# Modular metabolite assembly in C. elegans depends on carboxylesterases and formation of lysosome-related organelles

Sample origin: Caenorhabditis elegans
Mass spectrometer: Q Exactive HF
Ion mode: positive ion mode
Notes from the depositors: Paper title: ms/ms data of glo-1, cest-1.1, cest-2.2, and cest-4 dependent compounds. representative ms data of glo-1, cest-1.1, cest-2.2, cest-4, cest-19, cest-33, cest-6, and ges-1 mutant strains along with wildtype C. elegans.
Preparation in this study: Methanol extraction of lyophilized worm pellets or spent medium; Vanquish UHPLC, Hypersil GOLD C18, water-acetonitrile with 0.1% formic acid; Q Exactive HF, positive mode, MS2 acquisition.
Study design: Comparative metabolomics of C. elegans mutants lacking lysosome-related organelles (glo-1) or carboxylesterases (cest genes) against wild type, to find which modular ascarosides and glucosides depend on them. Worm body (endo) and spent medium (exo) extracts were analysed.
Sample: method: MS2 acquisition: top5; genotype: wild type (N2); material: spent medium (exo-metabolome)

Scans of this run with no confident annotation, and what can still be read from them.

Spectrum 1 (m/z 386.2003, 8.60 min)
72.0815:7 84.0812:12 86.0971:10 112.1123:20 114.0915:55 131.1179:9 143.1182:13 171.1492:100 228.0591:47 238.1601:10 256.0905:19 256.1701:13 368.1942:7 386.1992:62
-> Formula candidates: C20H28N5OS+ (90% of fragment height). If right, neutral C20H27N5OS, [M+H]+. If C20H28N5OS+: fragment formulas: 256.1701 C17H22NO+, 256.0905 C14H14N3S+, 238.1601 C17H20N+, 228.0591 C12H10N3S+, 171.1492 C9H19N2O+, 143.1182 C7H15N2O+, 131.1179 C6H15N2O+, 114.0915 C6H12NO+, 112.1123 C7H14N+, 86.0971 C5H12N+, 84.0812 C5H10N+, 72.0815 C4H10N+.

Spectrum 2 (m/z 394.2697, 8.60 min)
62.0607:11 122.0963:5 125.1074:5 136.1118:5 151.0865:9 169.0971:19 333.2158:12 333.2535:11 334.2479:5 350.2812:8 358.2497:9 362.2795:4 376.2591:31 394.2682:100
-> Mass differences fit 2 H2O to 358.2497, CO2 to 350.2812. Small ions: 151.0865 C8H11N2O+, 125.1074 C7H13N2+, 122.0963 C8H12N+, 62.0607 C2H8NO+.

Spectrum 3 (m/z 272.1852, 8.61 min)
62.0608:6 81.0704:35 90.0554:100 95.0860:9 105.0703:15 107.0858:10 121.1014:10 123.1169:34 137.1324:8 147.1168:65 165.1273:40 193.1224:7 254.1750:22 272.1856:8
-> Likely formula C14H25NO4 ([M+H]+, ion C14H26NO4+). Likely class: Carboxylic acids and derivatives. Estimated probability 0.85.
Peak formulas, by exact mass: 272.1856: precursor; 254.1750: C14H24NO3+; 193.1224: C12H17O2+; 165.1273: C11H17O+; 147.1168: C11H15+; 137.1324: C10H17+; 123.1169: C9H15+; 121.1014: C9H13+; 107.0858: C8H11+; 105.0703: C8H9+; 95.0860: C7H11+; 90.0554: C3H8NO2+; 81.0704: C6H9+; 62.0608: C2H8NO+
